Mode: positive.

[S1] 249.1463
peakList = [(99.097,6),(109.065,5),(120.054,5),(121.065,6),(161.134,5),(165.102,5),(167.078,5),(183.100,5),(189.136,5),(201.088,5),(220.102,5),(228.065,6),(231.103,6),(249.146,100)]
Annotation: Tentative composition C13H22NaO3+. Another ion of the same compound would help confirm this. RT 270 s.

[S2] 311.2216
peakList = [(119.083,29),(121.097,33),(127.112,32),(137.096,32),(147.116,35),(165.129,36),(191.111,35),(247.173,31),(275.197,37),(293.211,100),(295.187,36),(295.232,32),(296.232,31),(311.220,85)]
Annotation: Likely formula C18H30O4 ([M+H]+, ion C18H31O4+). RT 272 s.

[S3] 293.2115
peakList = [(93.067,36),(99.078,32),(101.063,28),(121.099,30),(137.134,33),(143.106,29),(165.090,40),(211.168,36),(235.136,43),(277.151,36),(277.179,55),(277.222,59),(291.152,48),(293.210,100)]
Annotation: Tentative composition C18H29O3+. Much of the strong signal is not assigned to this ion. RT 273 s.

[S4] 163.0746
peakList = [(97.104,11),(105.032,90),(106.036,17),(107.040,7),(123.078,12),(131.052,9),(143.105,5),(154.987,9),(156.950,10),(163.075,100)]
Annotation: Composition C10H11O2+; not identified further. A better scan would help confirm this. Estimated probability 0.96. RT 274 s.
Possible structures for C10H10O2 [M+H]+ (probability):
11% 3-methoxy-1-phenylprop-2-en-1-one, COC=CC(=O)c1ccccc1
4% Benzoylacetone, CC(=O)CC(=O)c1ccccc1
85% none of these
Peak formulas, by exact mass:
163.075 C10H11O2+ precursor
105.032 C7H5O+ (C3H6O lost)

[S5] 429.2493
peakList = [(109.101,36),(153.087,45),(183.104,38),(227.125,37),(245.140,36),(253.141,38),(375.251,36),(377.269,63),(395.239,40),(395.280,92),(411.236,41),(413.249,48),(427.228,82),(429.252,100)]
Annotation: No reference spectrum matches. No confident formula. Neutral losses: H2O to 411.236. Fragments with one fitting formula: 109.101 C8H13+. RT 277 s.

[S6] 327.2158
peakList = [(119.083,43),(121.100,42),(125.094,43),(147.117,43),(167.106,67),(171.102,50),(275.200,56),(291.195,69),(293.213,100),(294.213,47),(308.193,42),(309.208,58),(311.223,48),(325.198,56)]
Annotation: Tentative composition C18H31O5+. A better scan would help confirm this. RT 278 s.

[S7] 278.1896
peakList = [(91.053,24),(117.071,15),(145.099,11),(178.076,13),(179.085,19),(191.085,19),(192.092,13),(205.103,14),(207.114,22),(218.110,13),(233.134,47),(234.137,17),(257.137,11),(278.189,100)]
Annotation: Tentative composition C20H24N+. RT 279 s.

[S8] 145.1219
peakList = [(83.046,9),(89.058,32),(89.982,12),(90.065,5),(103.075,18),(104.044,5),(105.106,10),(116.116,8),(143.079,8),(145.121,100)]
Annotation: Likely formula C8H16O2 ([M+H]+, ion C8H17O2+). RT 280 s.

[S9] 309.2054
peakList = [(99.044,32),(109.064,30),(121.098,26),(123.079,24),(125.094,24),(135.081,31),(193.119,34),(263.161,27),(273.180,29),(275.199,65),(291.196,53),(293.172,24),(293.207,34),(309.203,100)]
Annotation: Tentative composition C18H29O4+. A better scan would help confirm this. Much of the strong signal is not assigned to this ion. RT 282 s.

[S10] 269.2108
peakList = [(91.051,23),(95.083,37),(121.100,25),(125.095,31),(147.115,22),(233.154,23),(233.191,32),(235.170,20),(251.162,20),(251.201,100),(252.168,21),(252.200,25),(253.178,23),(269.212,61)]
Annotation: Composition C16H29O3+; not identified further. Much of the strong signal is not assigned to this ion. RT 283 s.

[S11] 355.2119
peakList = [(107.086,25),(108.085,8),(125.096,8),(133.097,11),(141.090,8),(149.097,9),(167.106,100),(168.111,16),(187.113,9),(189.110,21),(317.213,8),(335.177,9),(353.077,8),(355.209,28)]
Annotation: Tentative composition C19H31O6+. Estimated probability 0.66. RT 284 s.
Peak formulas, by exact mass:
355.209 C19H31O6+ precursor
167.106 C10H15O2+ (C9H16O4 lost)
141.090 C8H13O2+
125.096 C8H13O+
107.086 C8H11+

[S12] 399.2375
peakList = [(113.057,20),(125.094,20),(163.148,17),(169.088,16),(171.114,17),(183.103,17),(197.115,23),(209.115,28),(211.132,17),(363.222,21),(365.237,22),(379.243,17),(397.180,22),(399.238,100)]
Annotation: Tentative composition C21H35O7+. RT 284 s.

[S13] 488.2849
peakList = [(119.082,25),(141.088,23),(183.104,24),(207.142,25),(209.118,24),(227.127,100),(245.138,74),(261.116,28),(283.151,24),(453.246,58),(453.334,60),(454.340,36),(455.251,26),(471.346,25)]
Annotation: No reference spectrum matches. No confident formula. Neutral losses: H2O + NH3 to 453.246. RT 288 s.

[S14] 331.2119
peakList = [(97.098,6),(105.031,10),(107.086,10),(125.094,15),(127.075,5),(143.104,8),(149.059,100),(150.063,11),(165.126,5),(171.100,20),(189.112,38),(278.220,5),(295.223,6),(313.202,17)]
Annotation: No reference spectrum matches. Formula candidates: C17H31O6+ (46% of fragment height); C18H27N4O2+ (68% of fragment height). The first would be C17H30O6 as [M+H]+. Under C17H31O6+: fragment formulas: 189.112 C9H17O4+, 171.100 C9H15O3+, 165.126 C11H17O+, 149.059 C9H9O2+, 127.075 C7H11O2+, 107.086 C8H11+. RT 290 s.

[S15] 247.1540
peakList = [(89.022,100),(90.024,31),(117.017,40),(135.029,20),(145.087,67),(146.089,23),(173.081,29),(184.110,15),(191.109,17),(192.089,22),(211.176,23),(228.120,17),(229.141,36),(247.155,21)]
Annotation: Tentative composition C12H23O5+. Much of the strong signal is not assigned to this ion. RT 292 s.

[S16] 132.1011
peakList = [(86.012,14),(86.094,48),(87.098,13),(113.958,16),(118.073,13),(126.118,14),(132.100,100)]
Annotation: Tentative composition C6H14NO2+. A better scan would help confirm this. RT 293 s.

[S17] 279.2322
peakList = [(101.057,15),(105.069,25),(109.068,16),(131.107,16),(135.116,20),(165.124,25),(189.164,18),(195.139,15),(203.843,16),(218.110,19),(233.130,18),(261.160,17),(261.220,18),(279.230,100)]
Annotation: Composition C18H31O2+; not identified further. RT 297 s.

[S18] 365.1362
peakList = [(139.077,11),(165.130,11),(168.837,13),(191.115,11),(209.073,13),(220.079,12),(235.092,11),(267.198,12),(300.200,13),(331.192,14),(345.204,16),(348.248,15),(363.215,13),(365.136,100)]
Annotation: Composition C20H22NaO5+; not identified further. Another ion of the same compound would help confirm this. RT 304 s.

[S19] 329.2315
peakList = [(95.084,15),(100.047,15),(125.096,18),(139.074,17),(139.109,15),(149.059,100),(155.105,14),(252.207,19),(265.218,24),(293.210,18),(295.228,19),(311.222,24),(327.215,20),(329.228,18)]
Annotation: Tentative composition C18H33O5+. RT 305 s.

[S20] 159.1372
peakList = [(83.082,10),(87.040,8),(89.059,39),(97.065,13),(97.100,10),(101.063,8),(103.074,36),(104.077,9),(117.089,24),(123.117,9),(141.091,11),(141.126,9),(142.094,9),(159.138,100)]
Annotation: Tentative composition C9H19O2+. A better scan would help confirm this. Estimated probability 0.84. RT 308 s.
Possible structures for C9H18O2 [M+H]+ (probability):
17% Heptyl acetate, CCCCCCCOC(C)=O
8% Methyl n-octanoate, CCCCCCCC(=O)OC
5% 3-hydroxy-6-methyloctan-2-one, CCC(C)CCC(O)C(C)=O
4% 7-methyloctanoic acid, CC(C)CCCCCC(=O)O
66% none of these
Peak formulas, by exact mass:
159.138 C9H19O2+ precursor
141.126 C9H17O+ (H2O lost)
123.117 C9H15+ (2 H2O lost)
103.074 C5H11O2+ (C4H8 lost)
97.100 C7H13+ (C2H6O2 lost)
97.065 C6H9O+ (C3H10O lost)

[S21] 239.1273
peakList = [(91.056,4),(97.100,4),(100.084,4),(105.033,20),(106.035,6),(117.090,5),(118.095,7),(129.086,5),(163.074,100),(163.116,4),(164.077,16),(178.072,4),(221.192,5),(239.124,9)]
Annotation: Likely formula C13H18O4 ([M+H]+, ion C13H19O4+). A better scan would help confirm this. Estimated probability 0.79. RT 312 s.
Possible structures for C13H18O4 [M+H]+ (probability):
35% 1-(2-hydroxypropoxy)propan-2-yl benzoate, CC(O)COCC(C)OC(=O)c1ccccc1
3% 1-(1-hydroxypropan-2-yloxy)propan-2-yl benzoate, CC(CO)OCC(C)OC(=O)c1ccccc1
3% [(4S,5S)-4,5-dihydroxyhexan-2-yl] benzoate, CC(CC(O)C(C)O)OC(=O)c1ccccc1
59% none of these
Peak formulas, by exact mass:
239.124 C13H19O4+ precursor
163.074 C10H11O2+ (C3H8O2 lost)
117.090 C6H13O2+ (C7H6O2 lost)
105.033 C7H5O+ (C6H14O3 lost)

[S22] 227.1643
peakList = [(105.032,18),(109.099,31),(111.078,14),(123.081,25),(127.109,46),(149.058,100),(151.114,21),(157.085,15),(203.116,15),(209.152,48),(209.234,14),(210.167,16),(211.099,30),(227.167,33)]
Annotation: Tentative composition C13H23O3+. Much of the strong signal is not assigned to this ion. RT 314 s.

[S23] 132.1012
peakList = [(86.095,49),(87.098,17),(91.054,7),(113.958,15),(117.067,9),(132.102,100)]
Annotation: Tentative composition C6H14NO2+. A better scan would help confirm this. RT 318 s.

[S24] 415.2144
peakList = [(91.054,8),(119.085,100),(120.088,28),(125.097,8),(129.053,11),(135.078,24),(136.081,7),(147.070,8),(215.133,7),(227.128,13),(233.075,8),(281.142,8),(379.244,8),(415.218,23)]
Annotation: Likely formula C24H30O6 ([M+H]+, ion C24H31O6+). A better scan would help confirm this. Estimated probability 0.72. RT 319 s.
Peak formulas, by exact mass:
227.128 C12H19O4+ (C12H12O2 lost)
119.085 C9H11+
91.054 C7H7+

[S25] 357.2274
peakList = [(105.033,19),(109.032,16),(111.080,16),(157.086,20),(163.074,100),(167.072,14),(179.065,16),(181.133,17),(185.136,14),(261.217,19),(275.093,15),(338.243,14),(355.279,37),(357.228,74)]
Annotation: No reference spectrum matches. No confident formula. Fragments with one fitting formula: 157.086 C8H13O3+. RT 325 s.

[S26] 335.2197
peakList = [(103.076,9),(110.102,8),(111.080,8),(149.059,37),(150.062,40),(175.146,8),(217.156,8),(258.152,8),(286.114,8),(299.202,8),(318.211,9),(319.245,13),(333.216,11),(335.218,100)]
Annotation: Tentative composition C18H32NaO4+. A better scan would help confirm this. RT 325 s.

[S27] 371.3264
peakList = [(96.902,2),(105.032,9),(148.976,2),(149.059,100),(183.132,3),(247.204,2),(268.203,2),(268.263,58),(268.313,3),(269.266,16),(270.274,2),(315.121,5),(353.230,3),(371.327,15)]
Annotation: Composition C21H43N2O3+; not identified further. Class: Carboxylic acids and derivatives. A better scan would help confirm this. Estimated probability 0.96. RT 326 s.
Peak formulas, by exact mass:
371.327 C21H43N2O3+ precursor
268.263 C17H34NO+ (C4H9NO2 lost)
149.059 C9H9O2+
105.032 C7H5O+

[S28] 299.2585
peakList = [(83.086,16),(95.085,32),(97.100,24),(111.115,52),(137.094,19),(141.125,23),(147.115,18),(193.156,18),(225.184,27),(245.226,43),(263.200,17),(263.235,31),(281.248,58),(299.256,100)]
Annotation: Composition C18H35O3+; not identified further. RT 333 s.

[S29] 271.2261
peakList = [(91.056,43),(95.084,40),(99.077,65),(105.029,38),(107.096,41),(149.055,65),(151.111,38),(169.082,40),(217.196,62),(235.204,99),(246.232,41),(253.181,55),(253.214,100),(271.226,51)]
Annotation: Composition C16H31O3+; not identified further. A better scan would help confirm this. Much of the strong signal is not assigned to this ion. RT 338 s.

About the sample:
Species: Homo sapiens
Mass spectrometer: maXis
Preparation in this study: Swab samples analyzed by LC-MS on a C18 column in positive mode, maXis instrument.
Method: C18 column, positive mode, maXis
Material: skin swab, hand
Title: Surferbiome London
Accession: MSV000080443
